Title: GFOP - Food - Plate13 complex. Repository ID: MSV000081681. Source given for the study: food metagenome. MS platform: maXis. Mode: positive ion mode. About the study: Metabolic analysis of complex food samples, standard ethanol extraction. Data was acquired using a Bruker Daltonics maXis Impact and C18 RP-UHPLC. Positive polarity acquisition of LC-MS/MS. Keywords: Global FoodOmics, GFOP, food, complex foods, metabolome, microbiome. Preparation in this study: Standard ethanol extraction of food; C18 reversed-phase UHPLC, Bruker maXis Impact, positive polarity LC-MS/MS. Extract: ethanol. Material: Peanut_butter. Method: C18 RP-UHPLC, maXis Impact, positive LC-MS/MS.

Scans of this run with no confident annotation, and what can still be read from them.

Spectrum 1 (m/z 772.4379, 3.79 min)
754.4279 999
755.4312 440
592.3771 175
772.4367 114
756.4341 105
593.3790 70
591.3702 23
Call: Ion C39H66NO14+, likely [M+H]+ of C39H65NO14; structure open. (p = 0.77).
Peaks:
- 592.3771 C33H54NO8+
- 754.4279 C39H64NO13+ (loss of H2O)
- 772.4367 precursor

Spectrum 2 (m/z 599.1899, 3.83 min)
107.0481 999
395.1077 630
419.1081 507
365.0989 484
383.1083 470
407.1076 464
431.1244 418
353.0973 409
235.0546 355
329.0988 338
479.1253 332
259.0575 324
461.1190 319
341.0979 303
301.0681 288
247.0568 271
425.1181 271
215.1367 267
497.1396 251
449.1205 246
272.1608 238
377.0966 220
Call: Unknown.

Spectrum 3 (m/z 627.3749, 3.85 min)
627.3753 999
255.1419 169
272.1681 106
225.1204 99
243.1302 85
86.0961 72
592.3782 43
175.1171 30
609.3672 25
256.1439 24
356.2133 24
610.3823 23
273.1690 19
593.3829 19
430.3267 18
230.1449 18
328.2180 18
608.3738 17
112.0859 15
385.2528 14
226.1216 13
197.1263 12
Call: Ion C28H51N8O8+, likely [M+H]+ of C28H50N8O8; structure open. (p = 0.79).
Peaks:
- 86.0961 C5H12N+
- 112.0859 C5H10N3+
- 175.1171 C6H15N4O2+
- 609.3672 C28H49N8O7+ (loss of H2O)
- 627.3753 precursor

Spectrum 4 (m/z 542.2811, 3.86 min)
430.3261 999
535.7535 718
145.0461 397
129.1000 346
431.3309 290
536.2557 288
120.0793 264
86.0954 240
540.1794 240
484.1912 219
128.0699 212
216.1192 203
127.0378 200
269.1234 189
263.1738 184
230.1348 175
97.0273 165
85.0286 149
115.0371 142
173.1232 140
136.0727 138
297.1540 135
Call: Fragments with one fitting formula: 86.0954 C5H12N+, 85.0286 C4H5O2+. Possible markers: 86.0954 (leucine or isoleucine immonium).

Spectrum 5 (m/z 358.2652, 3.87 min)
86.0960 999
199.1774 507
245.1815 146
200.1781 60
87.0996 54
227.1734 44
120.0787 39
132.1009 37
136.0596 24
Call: Ion C18H36N3O4+, likely [M+H]+ of C18H35N3O4; structure open. (p = 0.97).
Possible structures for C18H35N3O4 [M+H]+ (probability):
- 0.15 Leu-leu-leu, CC(C)CC(N)C(=O)NC(CC(C)C)C(=O)NC(CC(C)C)C(=O)O
- 0.04 Ile-Ile-Ile, CCC(C)C(N)C(=O)NC(C(=O)NC(C(=O)O)C(C)CC)C(C)CC
- 0.81 something else
Peaks:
- 86.0960 C5H12N+
- 199.1774 C11H23N2O+
- 227.1734 C12H23N2O2+

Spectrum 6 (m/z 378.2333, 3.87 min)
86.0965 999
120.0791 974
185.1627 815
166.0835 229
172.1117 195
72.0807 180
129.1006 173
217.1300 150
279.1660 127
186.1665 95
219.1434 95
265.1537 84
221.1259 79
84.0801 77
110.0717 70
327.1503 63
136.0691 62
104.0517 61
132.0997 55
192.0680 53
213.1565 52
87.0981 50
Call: [M+H]+ of C20H31N3O4; a weak lead is Val-Ile-Phe, CCC(C)C(NC(=O)C(N)C(C)C)C(=O)NC(Cc1ccccc1)C(=O)O or something close to it. Class: Polypeptides. (p = 0.52).
Possible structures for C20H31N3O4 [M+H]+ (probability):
- 0.19 Val-Leu-Phe, CC(C)CC(NC(=O)C(N)C(C)C)C(=O)NC(Cc1ccccc1)C(=O)O
- 0.08 Val-Ile-Phe, CCC(C)C(NC(=O)C(N)C(C)C)C(=O)NC(Cc1ccccc1)C(=O)O
- 0.73 something else
Peaks:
- 72.0807 C4H10N+
- 84.0801 C5H10N+
- 86.0965 C5H12N+
- 110.0717 C5H8N3+
- 120.0791 C8H10N+
- 129.1006 C6H13N2O+
- 132.0997 C6H14NO2+
- 166.0835 C9H12NO2+
- 172.1117 C12H14N+
- 185.1627 C10H21N2O+
- 213.1565 C11H21N2O2+
- 221.1259 C12H17N2O2+
- 265.1537 C14H21N2O3+
- 279.1660 C15H23N2O3+ (loss of C5H9NO)

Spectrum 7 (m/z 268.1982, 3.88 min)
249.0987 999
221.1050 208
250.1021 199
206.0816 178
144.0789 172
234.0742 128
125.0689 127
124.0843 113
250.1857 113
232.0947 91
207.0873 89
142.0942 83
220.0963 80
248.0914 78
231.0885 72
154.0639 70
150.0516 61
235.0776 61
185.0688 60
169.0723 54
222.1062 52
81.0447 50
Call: Composition C14H26N3O2+; not identified further. A better scan would help confirm this. Much of the strong signal is not assigned to this ion.

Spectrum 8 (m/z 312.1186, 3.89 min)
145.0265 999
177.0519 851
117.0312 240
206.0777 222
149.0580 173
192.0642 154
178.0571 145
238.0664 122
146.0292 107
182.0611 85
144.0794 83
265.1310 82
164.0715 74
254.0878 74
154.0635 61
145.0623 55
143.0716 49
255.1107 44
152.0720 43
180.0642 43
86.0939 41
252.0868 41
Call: Composition C18H18NO4+; not identified further. (p = 1.00).
Possible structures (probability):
- 0.30 N-trans-Feruloyloctopamine, COc1cc(C=CC(=O)NCC(O)c2ccc(O)cc2)ccc1O as [M+H-H2O]+
- 0.03 Feruloyl dehydrotyramine, COc1cc(C=CC(=O)NC=Cc2ccc(O)cc2)ccc1O as [M+H]+ (in silico)
- 0.67 something else
Peaks:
- 117.0312 C8H5O+
- 144.0794 C10H10N+
- 145.0265 C9H5O2+
- 145.0623 C10H9O+
- 149.0580 C9H9O2+
- 154.0635 C11H8N+
- 164.0715 C9H10NO2+
- 177.0519 C10H9O3+
- 182.0611 C12H8NO+
- 192.0642 C10H10NO3+
- 206.0777 C11H12NO3+

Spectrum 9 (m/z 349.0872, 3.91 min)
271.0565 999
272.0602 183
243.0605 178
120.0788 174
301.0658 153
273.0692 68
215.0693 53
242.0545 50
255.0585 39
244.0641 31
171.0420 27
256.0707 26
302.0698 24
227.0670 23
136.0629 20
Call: Unknown.

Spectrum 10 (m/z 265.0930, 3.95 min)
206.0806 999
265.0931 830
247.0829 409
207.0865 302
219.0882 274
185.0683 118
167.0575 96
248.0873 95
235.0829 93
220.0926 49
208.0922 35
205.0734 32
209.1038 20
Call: Likely Perlolyrine, OCc1ccc(-c2nccc3c2[nH]c2ccccc23)o1 (C16H12N2O2, [M+H]+). (p = 0.74).
Possible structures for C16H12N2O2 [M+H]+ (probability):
- 0.74 Perlolyrine, OCc1ccc(-c2nccc3c2[nH]c2ccccc23)o1
- 0.26 something else
Peaks:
- 185.0683 C11H9N2O+ (loss of C5H4O)
- 219.0882 C15H11N2+ (loss of CH2O2)
- 235.0829 C15H11N2O+ (loss of CH2O)
- 247.0829 C16H11N2O+ (loss of H2O)
- 265.0931 precursor

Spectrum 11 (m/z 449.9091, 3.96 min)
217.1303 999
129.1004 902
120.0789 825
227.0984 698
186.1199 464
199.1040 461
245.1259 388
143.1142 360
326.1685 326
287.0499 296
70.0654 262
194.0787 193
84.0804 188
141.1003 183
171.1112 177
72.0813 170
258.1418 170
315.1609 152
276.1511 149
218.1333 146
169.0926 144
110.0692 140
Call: Fragments with one fitting formula: 84.0804 C5H10N+, 72.0813 C4H10N+, 70.0654 C4H8N+. Possible markers: 84.0804 (lysine or pipecolate immonium), 70.0654 (proline immonium).

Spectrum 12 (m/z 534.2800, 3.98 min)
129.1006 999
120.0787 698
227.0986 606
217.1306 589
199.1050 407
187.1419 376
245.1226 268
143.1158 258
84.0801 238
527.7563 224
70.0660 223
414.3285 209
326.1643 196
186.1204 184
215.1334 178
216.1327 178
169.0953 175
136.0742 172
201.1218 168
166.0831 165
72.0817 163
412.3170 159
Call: Fragments with one fitting formula: 84.0801 C5H10N+, 72.0817 C4H10N+, 70.0660 C4H8N+. Possible markers: 84.0801 (lysine or pipecolate immonium), 70.0660 (proline immonium).

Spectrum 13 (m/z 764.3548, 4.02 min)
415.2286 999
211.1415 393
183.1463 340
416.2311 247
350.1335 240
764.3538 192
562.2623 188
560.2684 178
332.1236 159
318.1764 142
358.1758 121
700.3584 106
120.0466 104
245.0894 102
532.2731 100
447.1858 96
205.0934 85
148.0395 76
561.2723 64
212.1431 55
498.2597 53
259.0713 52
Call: Best ion formula, uncertain: C35H54N7O10S+. (p = 0.69).
Possible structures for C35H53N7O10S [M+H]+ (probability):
- 0.11 CC(C)CC(NC(=O)C1CCCN1C(=O)C(CCS(C)=O)NC(=O)C(NC(=O)C(N)C(C)O)C(C)O)C(=O)NC(Cc1c[nH]c2ccccc12)C(=O)O (in silico)
- 0.04 CCC(C)C(NC(=O)C1CCCN1C(=O)C(CCS(C)=O)NC(=O)C(NC(=O)C(N)C(C)O)C(C)O)C(=O)NC(Cc1c[nH]c2ccccc12)C(=O)O (in silico)
- 0.85 something else
Peaks:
- 120.0466 C4H10NOS+
- 764.3538 precursor

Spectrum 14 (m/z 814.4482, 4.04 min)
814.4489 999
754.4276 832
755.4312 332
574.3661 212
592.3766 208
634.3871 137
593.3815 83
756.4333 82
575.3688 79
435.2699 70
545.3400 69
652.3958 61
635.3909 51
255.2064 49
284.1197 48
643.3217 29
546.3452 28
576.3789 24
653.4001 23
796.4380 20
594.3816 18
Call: Precursor loses C2H4O2 to 754.4276, C6H12O6 to 634.3871.

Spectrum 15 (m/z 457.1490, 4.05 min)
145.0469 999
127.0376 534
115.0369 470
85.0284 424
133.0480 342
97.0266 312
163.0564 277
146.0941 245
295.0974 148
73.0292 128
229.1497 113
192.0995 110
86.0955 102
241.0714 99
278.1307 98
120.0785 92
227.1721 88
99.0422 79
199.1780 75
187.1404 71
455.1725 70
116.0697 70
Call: Precursor loses C6H10O5 to 295.0974, C12H20O10 to 133.0480. Fragments with one fitting formula: 116.0697 C5H10NO2+, 86.0955 C5H12N+, 85.0284 C4H5O2+, 73.0292 C3H5O2+.

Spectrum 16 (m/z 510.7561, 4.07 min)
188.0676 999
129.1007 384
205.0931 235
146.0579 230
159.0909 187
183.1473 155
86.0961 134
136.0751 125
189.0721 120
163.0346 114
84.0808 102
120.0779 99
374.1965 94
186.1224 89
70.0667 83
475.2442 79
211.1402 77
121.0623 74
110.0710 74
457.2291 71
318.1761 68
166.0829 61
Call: Fragments with one fitting formula: 86.0961 C5H12N+, 84.0808 C5H10N+.

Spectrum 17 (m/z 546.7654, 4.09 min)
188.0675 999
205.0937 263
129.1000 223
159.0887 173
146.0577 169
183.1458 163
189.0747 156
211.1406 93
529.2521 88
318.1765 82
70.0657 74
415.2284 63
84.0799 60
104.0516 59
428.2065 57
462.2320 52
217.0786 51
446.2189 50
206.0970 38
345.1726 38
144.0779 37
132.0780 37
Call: Fragments with one fitting formula: 84.0799 C5H10N+, 70.0657 C4H8N+.

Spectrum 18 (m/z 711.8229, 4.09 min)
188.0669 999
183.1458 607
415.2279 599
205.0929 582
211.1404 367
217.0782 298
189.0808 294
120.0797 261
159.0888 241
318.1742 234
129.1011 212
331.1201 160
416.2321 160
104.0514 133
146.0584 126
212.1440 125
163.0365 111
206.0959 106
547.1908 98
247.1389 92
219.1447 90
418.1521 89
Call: Unknown.

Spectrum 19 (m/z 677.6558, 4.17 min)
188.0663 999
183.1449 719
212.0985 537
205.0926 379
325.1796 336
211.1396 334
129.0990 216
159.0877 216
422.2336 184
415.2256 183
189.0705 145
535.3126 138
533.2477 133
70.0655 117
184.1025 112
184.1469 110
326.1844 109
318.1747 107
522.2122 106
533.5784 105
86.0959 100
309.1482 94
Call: Fragments with one fitting formula: 86.0959 C5H12N+, 70.0655 C4H8N+.

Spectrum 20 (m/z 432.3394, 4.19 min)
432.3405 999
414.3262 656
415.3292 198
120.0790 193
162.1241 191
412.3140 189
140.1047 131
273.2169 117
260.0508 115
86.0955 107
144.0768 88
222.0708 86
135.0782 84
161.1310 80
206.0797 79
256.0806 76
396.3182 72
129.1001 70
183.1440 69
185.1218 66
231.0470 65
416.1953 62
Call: Precursor loses H2O to 414.3262, 2 H2O to 396.3182. Fragments with one fitting formula: 86.0955 C5H12N+. Possible markers: 86.0955 (leucine or isoleucine immonium).

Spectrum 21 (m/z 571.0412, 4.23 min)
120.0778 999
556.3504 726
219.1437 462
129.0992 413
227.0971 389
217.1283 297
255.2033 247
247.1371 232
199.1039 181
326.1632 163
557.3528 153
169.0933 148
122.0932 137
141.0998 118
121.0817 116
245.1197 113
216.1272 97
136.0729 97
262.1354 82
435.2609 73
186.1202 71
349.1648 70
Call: Unassigned.

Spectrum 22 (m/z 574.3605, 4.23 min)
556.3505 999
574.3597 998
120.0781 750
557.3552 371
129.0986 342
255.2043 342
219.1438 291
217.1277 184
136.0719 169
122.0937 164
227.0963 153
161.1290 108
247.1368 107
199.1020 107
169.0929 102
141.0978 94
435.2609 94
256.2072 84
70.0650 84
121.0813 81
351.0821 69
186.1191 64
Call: Precursor loses H2O to 556.3505. Fragments with one fitting formula: 70.0650 C4H8N+.
